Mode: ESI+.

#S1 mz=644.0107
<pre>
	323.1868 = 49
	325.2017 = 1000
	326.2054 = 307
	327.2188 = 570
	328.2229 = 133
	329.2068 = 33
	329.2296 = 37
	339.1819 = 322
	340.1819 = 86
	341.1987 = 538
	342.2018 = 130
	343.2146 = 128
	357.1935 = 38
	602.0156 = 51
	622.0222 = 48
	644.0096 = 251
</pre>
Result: Reads as inorganic or metal-containing ion. A better scan would help confirm this. Elutes at 0.1 min.

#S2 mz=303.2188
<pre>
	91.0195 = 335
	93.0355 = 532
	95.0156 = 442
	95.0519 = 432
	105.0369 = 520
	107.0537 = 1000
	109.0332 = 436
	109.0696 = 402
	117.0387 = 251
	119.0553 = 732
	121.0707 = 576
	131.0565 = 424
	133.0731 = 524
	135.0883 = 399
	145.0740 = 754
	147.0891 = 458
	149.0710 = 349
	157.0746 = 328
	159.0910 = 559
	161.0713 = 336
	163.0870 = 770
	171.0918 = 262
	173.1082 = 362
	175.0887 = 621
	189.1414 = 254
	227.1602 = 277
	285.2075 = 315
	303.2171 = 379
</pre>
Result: Neutral losses: H2O to 285.2075. Small ions: 171.0918 C11H11N2+. Formula: undetermined. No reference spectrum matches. Elutes at 0.1 min.

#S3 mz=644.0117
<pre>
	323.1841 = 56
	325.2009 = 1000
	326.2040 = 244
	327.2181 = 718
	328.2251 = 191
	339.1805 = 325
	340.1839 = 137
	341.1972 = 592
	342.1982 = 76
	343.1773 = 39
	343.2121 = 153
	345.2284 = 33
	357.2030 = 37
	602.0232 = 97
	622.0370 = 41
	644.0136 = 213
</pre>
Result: Reads as inorganic or metal-containing ion. A better scan would help confirm this. Elutes at 0.1 min.

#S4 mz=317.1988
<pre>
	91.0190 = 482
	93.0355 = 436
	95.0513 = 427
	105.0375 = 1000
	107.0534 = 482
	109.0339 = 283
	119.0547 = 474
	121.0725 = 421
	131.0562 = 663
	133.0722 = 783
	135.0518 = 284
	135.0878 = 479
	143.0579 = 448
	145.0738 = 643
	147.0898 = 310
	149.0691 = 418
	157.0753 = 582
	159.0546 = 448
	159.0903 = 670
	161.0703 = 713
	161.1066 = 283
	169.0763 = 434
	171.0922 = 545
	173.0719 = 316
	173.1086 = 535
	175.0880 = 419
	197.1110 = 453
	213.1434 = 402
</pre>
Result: Small ions: 171.0922 C11H11N2+. Formula: undetermined. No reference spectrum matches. Elutes at 0.2 min.

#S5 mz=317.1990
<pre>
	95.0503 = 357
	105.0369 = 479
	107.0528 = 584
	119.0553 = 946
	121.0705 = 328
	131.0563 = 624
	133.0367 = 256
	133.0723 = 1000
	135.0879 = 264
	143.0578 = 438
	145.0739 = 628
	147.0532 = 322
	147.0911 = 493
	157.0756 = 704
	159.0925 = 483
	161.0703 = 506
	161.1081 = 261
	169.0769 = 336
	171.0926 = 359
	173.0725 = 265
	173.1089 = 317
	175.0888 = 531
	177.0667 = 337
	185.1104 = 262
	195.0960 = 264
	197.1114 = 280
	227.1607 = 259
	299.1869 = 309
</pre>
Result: Neutral losses: H2O to 299.1869. Small ions: 157.0756 C10H9N2+. Formula: undetermined. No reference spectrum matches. Elutes at 0.2 min.

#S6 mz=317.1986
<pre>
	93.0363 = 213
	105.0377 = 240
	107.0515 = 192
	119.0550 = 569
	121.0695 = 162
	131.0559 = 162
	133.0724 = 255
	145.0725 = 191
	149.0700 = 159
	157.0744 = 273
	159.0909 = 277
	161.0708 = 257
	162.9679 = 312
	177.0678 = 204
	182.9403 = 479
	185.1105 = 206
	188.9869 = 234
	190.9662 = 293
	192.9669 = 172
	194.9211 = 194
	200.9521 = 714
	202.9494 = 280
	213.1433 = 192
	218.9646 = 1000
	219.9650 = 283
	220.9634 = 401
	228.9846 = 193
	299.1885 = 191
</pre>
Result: Neutral losses: H2O to 299.1885. Formula: undetermined. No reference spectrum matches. Elutes at 0.2 min.

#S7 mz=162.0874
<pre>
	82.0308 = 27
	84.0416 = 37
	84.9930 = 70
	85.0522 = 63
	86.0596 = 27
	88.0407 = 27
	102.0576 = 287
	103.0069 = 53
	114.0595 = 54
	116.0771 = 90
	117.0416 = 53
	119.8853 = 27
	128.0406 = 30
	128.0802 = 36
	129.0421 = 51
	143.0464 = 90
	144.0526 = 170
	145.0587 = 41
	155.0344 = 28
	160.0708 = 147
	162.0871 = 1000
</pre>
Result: Small ions: 86.0596 C4H8NO+. Formula: undetermined. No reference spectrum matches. Elutes at 0.3 min.

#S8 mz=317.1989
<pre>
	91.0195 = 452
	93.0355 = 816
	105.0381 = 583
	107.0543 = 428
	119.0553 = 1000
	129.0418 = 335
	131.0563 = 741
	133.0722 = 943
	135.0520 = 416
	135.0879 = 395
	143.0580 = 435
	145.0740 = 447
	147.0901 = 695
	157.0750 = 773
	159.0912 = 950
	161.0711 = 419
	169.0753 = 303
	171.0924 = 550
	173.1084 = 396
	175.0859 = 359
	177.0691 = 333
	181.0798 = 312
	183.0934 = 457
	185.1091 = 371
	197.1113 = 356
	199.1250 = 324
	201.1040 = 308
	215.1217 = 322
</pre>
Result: Formula: undetermined. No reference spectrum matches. Elutes at 0.4 min.

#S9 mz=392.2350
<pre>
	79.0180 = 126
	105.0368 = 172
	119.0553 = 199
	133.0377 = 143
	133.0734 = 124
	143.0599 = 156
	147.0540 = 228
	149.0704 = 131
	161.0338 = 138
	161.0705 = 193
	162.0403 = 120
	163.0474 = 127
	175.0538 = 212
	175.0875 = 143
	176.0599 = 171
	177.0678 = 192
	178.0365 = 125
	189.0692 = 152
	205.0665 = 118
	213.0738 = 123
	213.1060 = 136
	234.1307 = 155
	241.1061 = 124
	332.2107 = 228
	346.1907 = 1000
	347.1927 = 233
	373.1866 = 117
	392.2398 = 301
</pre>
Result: Small ions: 161.0705 C9H9N2O+, 143.0599 C9H7N2+, 79.0180 C5H3O+. Formula: undetermined. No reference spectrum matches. Elutes at 0.6 min.

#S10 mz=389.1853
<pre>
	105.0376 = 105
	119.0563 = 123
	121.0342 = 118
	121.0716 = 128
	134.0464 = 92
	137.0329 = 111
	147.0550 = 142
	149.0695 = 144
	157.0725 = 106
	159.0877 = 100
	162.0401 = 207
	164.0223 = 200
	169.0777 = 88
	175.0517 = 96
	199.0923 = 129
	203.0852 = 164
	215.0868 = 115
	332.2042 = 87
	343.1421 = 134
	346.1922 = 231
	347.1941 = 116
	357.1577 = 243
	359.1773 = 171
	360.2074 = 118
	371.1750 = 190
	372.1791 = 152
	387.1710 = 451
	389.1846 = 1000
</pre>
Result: Neutral losses: H2O to 371.1750, CH4O to 357.1577, C2H6O to 343.1421. Small ions: 134.0464 C5H4N5+. Formula: undetermined. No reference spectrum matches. Elutes at 0.6 min.

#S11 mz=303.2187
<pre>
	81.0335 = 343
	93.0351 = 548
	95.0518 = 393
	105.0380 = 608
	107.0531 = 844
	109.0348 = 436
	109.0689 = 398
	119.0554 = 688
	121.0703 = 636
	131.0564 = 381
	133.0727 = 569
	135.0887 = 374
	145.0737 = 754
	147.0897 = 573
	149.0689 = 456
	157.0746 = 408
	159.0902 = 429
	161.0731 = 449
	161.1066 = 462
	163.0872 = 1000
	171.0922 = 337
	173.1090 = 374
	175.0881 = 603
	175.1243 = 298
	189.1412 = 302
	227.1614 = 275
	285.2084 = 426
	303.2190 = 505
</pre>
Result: Neutral losses: H2O to 285.2084. Small ions: 171.0922 C11H11N2+, 81.0335 C5H5O+. Formula: undetermined. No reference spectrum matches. Elutes at 0.6 min.

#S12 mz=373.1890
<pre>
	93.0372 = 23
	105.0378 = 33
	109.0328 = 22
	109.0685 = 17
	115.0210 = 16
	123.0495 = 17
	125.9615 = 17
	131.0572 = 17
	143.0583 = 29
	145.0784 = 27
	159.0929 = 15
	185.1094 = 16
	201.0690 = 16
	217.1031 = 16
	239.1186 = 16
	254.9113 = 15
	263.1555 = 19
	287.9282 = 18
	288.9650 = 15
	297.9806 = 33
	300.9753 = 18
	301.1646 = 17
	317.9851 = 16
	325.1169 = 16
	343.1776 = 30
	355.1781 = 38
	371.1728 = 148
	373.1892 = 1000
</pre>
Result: Neutral losses: H2O to 355.1781, CH2O to 343.1776. Candidate ion formulas, none certain: C17H30N2O5P+ 0.11. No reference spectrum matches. Elutes at 0.6 min.

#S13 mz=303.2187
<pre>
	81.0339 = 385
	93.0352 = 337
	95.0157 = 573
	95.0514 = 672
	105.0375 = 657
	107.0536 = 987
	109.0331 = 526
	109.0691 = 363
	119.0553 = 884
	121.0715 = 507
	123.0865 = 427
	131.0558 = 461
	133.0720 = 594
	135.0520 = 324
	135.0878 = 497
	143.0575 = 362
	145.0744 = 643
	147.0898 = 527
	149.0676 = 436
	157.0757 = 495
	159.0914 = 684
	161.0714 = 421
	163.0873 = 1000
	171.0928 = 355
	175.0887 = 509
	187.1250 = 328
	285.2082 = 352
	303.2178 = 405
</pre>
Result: Neutral losses: H2O to 285.2082. Small ions: 157.0757 C10H9N2+, 81.0339 C5H5O+. Formula: undetermined. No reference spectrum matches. Elutes at 0.6 min.

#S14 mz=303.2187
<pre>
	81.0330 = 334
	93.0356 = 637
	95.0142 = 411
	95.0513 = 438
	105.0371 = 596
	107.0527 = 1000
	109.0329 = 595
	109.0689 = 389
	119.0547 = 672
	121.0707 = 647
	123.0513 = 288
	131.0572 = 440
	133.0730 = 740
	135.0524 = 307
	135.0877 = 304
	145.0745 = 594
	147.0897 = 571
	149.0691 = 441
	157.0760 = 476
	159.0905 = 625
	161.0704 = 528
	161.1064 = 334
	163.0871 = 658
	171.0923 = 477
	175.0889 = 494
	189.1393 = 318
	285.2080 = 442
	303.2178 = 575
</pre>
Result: Neutral losses: H2O to 285.2080. Small ions: 171.0923 C11H11N2+, 157.0760 C10H9N2+. Formula: undetermined. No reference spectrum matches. Elutes at 0.7 min.

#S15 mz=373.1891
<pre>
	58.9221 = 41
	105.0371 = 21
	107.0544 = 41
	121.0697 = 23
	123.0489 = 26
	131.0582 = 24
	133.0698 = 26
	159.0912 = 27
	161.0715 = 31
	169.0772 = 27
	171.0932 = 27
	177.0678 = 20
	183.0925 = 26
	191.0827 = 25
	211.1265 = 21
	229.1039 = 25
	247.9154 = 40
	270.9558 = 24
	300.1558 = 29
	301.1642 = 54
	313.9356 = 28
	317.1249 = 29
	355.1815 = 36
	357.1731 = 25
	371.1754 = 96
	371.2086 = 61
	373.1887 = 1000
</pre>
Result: Neutral losses: C4H8 to 317.1249. Formula: undetermined. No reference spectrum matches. Elutes at 0.7 min.

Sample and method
Sample origin: Sarcophyton trocheliophorum
Instrument: maXis
Extract: dichloromethane-methanol (1:1)
Method: C18 reverse phase, ESI positive, maXis
Latitude and longitude as deposited: 7.08 N, 134.26 E
Setting: Turtle Cove
Material: soft coral crude extract
Study: Sarcophyton coral samples from Palau
Accession: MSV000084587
